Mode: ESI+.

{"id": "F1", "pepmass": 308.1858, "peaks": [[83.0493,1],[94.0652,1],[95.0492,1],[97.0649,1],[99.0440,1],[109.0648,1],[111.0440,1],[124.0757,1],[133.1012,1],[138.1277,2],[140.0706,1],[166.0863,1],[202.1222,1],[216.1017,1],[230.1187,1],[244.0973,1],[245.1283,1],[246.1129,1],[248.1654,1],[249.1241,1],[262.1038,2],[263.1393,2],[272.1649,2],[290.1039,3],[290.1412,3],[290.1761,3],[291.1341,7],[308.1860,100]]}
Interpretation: Best ion formula, uncertain: C17H26NO4+. Retention 174 s.
Assigned peaks: 83.0493 = C5H7O+; 94.0652 = C6H8N+; 95.0492 = C6H7O+; 97.0649 = C6H9O+; 99.0440 = C5H7O2+; 109.0648 = C7H9O+; 111.0440 = C6H7O2+; 124.0757 = C7H10NO+; 133.1012 = C10H13+; 138.1277 = C9H16N+; 140.0706 = C7H10NO2+; 166.0863 = C9H12NO2+; 202.1222 = C13H16NO+; 230.1187 = C14H16NO2+ (loss of C3H10O2); 246.1129 = C14H16NO3+ (loss of C3H10O); 248.1654 = C15H22NO2+ (loss of C2H4O2); 272.1649 = C17H22NO2+ (loss of 2 H2O); 290.1761 = C17H24NO3+ (loss of H2O); 308.1860 = C17H26NO4+ precursor

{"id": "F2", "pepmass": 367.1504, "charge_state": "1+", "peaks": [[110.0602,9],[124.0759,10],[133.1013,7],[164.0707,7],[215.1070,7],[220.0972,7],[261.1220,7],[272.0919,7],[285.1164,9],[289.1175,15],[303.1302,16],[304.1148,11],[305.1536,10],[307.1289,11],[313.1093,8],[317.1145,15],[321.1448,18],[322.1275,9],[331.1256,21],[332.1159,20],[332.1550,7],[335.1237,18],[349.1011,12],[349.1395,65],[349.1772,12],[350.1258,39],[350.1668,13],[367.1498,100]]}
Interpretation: Ion formula C17H23N2O7+; adduct and structure open. Retention 175 s.

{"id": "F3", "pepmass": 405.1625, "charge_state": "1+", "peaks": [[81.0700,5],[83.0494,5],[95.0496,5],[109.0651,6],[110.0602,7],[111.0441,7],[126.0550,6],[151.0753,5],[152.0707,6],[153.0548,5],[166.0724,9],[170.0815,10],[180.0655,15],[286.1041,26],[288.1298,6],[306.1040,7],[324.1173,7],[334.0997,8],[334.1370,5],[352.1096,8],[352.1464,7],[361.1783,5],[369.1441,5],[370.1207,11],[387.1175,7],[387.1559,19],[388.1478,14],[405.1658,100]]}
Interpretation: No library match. Formula: undetermined. By mass alone: 170.0815 C8H12NO3+, 166.0724 C6H8N5O+, 153.0548 C8H9O3+, 152.0707 C8H10NO2+, 126.0550 C6H8NO2+, 111.0441 C6H7O2+, 110.0602 C6H8NO+, 109.0651 C7H9O+, 95.0496 C6H7O+, 83.0494 C5H7O+, 81.0700 C6H9+. Retention 176 s.

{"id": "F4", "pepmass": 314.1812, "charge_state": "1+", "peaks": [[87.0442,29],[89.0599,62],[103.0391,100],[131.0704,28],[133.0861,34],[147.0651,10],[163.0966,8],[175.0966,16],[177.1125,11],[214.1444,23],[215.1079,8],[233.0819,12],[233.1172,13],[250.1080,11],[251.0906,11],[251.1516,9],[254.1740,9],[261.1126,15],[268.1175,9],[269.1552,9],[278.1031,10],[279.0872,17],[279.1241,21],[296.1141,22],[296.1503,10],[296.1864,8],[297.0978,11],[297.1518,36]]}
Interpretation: Best ion formula, uncertain: C12H28NO8+. Retention 176 s.
Assigned peaks: 87.0442 = C4H7O2+; 89.0599 = C4H9O2+; 103.0391 = C4H7O3+; 131.0704 = C6H11O3+; 133.0861 = C6H13O3+; 147.0651 = C6H11O4+; 163.0966 = C7H15O4+; 177.1125 = C8H17O4+; 214.1444 = C11H20NO3+

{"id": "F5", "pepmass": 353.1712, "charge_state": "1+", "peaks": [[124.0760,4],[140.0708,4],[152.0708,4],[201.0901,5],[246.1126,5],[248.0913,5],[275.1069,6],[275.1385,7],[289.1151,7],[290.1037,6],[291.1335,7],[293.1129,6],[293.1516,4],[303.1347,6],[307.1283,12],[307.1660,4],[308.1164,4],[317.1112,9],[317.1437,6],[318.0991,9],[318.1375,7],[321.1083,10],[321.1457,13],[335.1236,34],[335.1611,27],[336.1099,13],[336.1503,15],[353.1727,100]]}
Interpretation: Best ion formula, uncertain: C17H25N2O6+. A better scan would help confirm this. Retention 177 s.

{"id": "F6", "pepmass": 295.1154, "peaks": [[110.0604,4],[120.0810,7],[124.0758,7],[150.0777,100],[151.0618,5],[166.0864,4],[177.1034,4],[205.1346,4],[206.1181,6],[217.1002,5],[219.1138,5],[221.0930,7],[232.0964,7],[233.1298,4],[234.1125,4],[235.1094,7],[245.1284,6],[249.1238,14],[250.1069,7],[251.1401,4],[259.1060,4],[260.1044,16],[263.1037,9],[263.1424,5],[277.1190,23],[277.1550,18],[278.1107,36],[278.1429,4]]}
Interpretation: Best ion formula, uncertain: C13H20NaO6+. The call may need more than this one scan. Retention 178 s.

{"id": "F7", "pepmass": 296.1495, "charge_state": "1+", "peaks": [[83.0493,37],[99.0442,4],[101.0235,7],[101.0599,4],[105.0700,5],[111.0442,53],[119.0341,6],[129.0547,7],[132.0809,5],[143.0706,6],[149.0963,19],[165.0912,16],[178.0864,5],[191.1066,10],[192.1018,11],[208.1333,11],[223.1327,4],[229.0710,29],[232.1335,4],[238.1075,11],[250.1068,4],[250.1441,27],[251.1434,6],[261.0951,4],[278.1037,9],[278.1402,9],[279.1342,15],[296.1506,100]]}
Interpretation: Likely formula C15H21NO5 ([M+H]+, ion C15H22NO5+). Retention 180 s.
Assigned peaks: 83.0493 = C5H7O+; 99.0442 = C5H7O2+; 101.0235 = C4H5O3+; 101.0599 = C5H9O2+; 105.0700 = C8H9+; 111.0442 = C6H7O2+; 119.0341 = C4H7O4+; 129.0547 = C6H9O3+; 132.0809 = C9H10N+; 143.0706 = C7H11O3+; 149.0963 = C10H13O+; 165.0912 = C10H13O2+; 178.0864 = C10H12NO2+; 191.1066 = C12H15O2+; 192.1018 = C11H14NO2+; 208.1333 = C12H18NO2+ (loss of C3H4O3); 223.1327 = C13H19O3+ (loss of C2H3NO2); 232.1335 = C14H18NO2+ (loss of CH2O2 + H2O); 238.1075 = C12H16NO4+ (loss of C3H6O); 250.1068 = C13H16NO4+ (loss of C2H6O); 250.1441 = C14H20NO3+ (loss of CH2O2); 296.1506 = C15H22NO5+ precursor

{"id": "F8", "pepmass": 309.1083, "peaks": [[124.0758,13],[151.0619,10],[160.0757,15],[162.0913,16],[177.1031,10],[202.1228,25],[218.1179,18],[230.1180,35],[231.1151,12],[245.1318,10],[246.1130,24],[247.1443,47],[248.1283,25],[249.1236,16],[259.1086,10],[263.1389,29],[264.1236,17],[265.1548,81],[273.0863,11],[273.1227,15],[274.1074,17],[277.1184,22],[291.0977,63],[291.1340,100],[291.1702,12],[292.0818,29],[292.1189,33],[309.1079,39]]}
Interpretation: Best ion formula, uncertain: C14H17N2O6+. Retention 181 s.

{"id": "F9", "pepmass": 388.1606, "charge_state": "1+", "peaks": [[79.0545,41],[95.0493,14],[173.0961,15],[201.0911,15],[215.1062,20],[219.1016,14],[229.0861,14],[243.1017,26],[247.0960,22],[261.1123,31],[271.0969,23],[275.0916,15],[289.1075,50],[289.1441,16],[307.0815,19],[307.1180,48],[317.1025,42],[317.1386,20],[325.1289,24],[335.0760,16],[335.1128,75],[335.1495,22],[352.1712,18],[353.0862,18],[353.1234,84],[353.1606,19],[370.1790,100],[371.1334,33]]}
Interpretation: Likely formula C17H22O9 ([M+NH4]+, ion C17H26NO9+). Class: Prenol lipids. Retention 183 s.
Assigned peaks: 79.0545 = C6H7+; 95.0493 = C6H7O+; 173.0961 = C12H13O+; 201.0911 = C13H13O2+; 215.1062 = C14H15O2+; 219.1016 = C13H15O3+; 229.0861 = C14H13O3+; 243.1017 = C15H15O3+; 247.0960 = C14H15O4+; 261.1123 = C15H17O4+; 271.0969 = C16H15O4+; 275.0916 = C15H15O5+; 289.1075 = C16H17O5+ (loss of CH9NO4); 307.0815 = C15H15O7+ (loss of C2H11NO2); 307.1180 = C16H19O6+ (loss of CH7NO3); 317.1025 = C17H17O6+ (loss of H9NO3); 325.1289 = C16H21O7+ (loss of CH5NO2); 335.1128 = C17H19O7+ (loss of 2 H2O + NH3); 353.1234 = C17H21O8+ (loss of H2O + NH3); 371.1334 = C17H23O9+ (loss of NH3)

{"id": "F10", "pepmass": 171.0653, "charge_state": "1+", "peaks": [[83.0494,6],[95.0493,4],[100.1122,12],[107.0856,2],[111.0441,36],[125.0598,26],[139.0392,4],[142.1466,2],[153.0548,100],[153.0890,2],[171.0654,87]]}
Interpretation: Likely formula C8H10O4 ([M+H]+, ion C8H11O4+). Retention 186 s.
Assigned peaks: 83.0494 = C5H7O+ (loss of C3H4O3); 111.0441 = C6H7O2+ (loss of C2H4O2); 125.0598 = C7H9O2+ (loss of CH2O2); 139.0392 = C7H7O3+ (loss of CH4O); 153.0548 = C8H9O3+ (loss of H2O); 171.0654 = C8H11O4+ precursor

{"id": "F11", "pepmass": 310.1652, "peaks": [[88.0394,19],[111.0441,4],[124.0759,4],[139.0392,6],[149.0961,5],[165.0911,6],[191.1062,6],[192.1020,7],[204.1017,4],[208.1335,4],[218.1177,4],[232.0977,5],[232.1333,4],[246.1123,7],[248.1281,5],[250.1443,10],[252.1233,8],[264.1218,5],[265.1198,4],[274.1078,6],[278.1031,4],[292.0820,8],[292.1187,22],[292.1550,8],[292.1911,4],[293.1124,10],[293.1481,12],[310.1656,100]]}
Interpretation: Ion formula C16H24NO5+; adduct and structure open. Retention 186 s.
Assigned peaks: 88.0394 = C3H6NO2+; 111.0441 = C6H7O2+; 124.0759 = C7H10NO+; 139.0392 = C7H7O3+; 149.0961 = C10H13O+; 165.0911 = C10H13O2+; 191.1062 = C12H15O2+; 192.1020 = C11H14NO2+; 204.1017 = C12H14NO2+; 208.1335 = C12H18NO2+; 218.1177 = C13H16NO2+ (loss of C3H8O3); 232.0977 = C13H14NO3+ (loss of C3H10O2); 232.1333 = C14H18NO2+ (loss of C2H6O3); 246.1123 = C14H16NO3+ (loss of C2H8O2); 248.1281 = C14H18NO3+ (loss of C2H6O2); 250.1443 = C14H20NO3+ (loss of C2H4O2); 252.1233 = C13H18NO4+ (loss of C3H6O); 292.1550 = C16H22NO4+ (loss of H2O); 310.1656 = C16H24NO5+ precursor

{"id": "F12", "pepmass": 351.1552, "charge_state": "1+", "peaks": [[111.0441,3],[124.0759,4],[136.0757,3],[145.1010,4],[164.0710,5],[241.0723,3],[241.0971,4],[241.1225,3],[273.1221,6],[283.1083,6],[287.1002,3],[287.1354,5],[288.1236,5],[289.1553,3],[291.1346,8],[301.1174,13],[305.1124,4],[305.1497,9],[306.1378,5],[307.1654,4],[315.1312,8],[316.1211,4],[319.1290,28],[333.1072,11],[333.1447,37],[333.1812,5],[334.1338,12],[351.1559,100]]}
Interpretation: Best ion formula, uncertain: C17H23N2O6+. Retention 189 s.
Assigned peaks: 111.0441 = C6H7O2+; 124.0759 = C7H10NO+; 136.0757 = C8H10NO+; 145.1010 = C11H13+; 164.0710 = C9H10NO2+; 241.0971 = C14H13N2O2+; 241.1225 = C16H17O2+; 283.1083 = C16H15N2O3+ (loss of CH8O3); 288.1236 = C16H18NO4+ (loss of CH5NO2); 289.1553 = C16H21N2O3+ (loss of CH2O3); 291.1346 = C15H19N2O4+ (loss of C2H4O2); 305.1497 = C16H21N2O4+ (loss of CH2O2); 307.1654 = C16H23N2O4+ (loss of CO2); 319.1290 = C16H19N2O5+ (loss of CH4O); 333.1447 = C17H21N2O5+ (loss of H2O); 351.1559 = C17H23N2O6+ precursor

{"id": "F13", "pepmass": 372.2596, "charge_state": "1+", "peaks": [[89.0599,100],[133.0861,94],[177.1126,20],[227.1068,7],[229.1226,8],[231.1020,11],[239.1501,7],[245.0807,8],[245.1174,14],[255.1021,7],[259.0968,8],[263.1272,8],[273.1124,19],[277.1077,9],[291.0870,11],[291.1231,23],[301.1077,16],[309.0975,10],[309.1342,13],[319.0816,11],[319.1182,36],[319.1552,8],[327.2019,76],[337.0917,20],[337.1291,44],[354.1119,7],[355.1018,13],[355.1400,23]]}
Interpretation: Likely formula C16H34O8 ([M+NH4]+, ion C16H38NO8+). Class: Organooxygen compounds. A better scan would help confirm this. Retention 190 s.
Assigned peaks: 89.0599 = C4H9O2+; 133.0861 = C6H13O3+; 177.1126 = C8H17O4+; 239.1501 = C10H23O6+; 327.2019 = C14H31O8+ (loss of C2H7N)

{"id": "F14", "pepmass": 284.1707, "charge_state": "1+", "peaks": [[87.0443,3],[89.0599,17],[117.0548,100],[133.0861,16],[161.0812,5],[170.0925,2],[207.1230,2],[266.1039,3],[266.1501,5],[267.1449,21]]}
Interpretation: [M+NH4]+ of C11H22O7; best candidate, uncertain: COC(=O)COCCOCCOCCOCCO. Class: Carboxylic acids and derivatives. Retention 194 s.
Assigned peaks: 89.0599 = C4H9O2+; 117.0548 = C5H9O3+; 133.0861 = C6H13O3+; 267.1449 = C11H23O7+ (loss of NH3)
Possible structures for C11H22O7 [M+NH4]+ (probability): COC(=O)COCCOCCOCCOCCO (69%); other (31%)

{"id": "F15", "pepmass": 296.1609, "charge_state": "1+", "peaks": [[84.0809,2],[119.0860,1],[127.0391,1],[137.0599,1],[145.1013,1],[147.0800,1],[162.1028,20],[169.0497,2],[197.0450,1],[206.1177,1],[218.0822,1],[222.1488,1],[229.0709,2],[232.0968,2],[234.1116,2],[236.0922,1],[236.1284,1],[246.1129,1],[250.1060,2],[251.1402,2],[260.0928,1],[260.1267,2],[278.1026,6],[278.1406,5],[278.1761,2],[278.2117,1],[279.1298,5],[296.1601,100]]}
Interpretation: Best ion formula, uncertain: C14H22N3O4+. Another ion of the same compound would help confirm this. Retention 195 s.
Assigned peaks: 84.0809 = C5H10N+; 119.0860 = C9H11+; 127.0391 = C6H7O3+; 137.0599 = C8H9O2+; 145.1013 = C11H13+; 147.0800 = C10H11O+; 162.1028 = C9H12N3+; 169.0497 = C8H9O4+; 206.1177 = C12H16NO2+ (loss of C2H6N2O2); 218.0822 = C12H12NO3+ (loss of C2H10N2O); 222.1488 = C13H20NO2+ (loss of CH2N2O2); 232.0968 = C13H14NO3+ (loss of CH8N2O); 236.0922 = C12H14NO4+ (loss of C2H8N2); 236.1284 = C13H18NO3+ (loss of CH4N2O); 251.1402 = C13H19N2O3+ (loss of CH3NO); 296.1601 = C14H22N3O4+ precursor

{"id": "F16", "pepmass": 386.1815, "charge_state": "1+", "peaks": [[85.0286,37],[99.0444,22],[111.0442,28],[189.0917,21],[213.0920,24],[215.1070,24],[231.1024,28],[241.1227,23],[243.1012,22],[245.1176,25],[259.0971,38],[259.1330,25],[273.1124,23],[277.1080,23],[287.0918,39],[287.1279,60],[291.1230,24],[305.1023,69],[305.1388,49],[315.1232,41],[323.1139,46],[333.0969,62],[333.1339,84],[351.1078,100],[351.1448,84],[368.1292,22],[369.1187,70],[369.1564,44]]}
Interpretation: Likely formula C18H24O8 ([M+NH4]+, ion C18H28NO8+). Retention 199 s.
Assigned peaks: 85.0286 = C4H5O2+; 99.0444 = C5H7O2+; 111.0442 = C6H7O2+; 189.0917 = C12H13O2+; 241.1227 = C16H17O2+; 243.1012 = C15H15O3+; 245.1176 = C15H17O3+; 259.0971 = C15H15O4+; 259.1330 = C16H19O3+; 273.1124 = C16H17O4+; 277.1080 = C15H17O5+; 287.0918 = C16H15O5+ (loss of C2H13NO3); 287.1279 = C17H19O4+ (loss of CH9NO4); 291.1230 = C16H19O5+ (loss of C2H9NO3); 305.1023 = C16H17O6+ (loss of C2H11NO2); 305.1388 = C17H21O5+ (loss of CH7NO3); 315.1232 = C18H19O5+ (loss of H9NO3); 323.1139 = C16H19O7+ (loss of C2H9NO); 333.1339 = C18H21O6+ (loss of 2 H2O + NH3); 351.1448 = C18H23O7+ (loss of H2O + NH3)

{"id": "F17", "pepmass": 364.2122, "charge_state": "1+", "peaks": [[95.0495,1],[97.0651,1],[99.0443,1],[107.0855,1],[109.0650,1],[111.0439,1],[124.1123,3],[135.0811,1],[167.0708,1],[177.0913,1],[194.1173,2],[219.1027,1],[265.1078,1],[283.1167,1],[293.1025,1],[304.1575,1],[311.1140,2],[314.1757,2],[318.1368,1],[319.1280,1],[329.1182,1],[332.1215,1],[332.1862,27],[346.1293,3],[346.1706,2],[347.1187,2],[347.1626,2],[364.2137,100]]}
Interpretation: Likely formula C20H29NO5 ([M+H]+, ion C20H30NO5+). Retention 200 s.
Assigned peaks: 124.1123 = C8H14N+; 194.1173 = C11H16NO2+; 265.1078 = C14H17O5+ (loss of C6H13N); 314.1757 = C19H24NO3+ (loss of CH6O2); 332.1862 = C19H26NO4+ (loss of CH4O); 364.2137 = C20H30NO5+ precursor

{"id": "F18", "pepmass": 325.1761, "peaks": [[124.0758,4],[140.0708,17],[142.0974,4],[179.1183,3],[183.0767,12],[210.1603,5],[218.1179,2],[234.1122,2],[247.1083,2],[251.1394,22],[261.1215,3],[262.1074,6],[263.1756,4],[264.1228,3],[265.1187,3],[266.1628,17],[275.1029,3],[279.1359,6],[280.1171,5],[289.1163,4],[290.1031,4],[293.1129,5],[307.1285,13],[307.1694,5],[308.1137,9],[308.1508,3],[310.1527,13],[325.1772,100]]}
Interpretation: Best ion formula, uncertain: C16H25N2O5+. Retention 200 s.
Assigned peaks: 124.0758 = C7H10NO+; 140.0708 = C7H10NO2+; 179.1183 = C10H15N2O+; 183.0767 = C8H11N2O3+; 218.1179 = C13H16NO2+; 234.1122 = C13H16NO3+ (loss of C3H9NO2); 247.1083 = C13H15N2O3+ (loss of C3H10O2); 251.1394 = C13H19N2O3+ (loss of C3H6O2); 262.1074 = C14H16NO4+ (loss of C2H9NO); 263.1756 = C15H23N2O2+ (loss of CH2O3); 264.1228 = C14H18NO4+ (loss of C2H7NO); 265.1187 = C13H17N2O4+ (loss of C3H8O); 266.1628 = C14H22N2O3+•; 310.1527 = C15H22N2O5+•; 325.1772 = C16H25N2O5+ precursor

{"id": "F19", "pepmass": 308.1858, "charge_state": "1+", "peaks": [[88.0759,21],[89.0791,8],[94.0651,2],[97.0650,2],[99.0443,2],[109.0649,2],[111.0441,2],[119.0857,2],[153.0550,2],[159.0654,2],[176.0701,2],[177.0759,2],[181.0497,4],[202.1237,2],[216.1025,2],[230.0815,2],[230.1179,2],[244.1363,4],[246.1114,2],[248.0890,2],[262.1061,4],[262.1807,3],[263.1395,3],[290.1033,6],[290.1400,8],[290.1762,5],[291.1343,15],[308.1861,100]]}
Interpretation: Best ion formula, uncertain: C17H26NO4+. Retention 201 s.

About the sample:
Source given for the study: Ocean Environmental Samples
MS platform: Q Exactive
Study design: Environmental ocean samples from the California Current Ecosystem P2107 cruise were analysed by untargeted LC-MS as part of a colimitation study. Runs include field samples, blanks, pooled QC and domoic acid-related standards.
Method: Q Exactive
Dataset: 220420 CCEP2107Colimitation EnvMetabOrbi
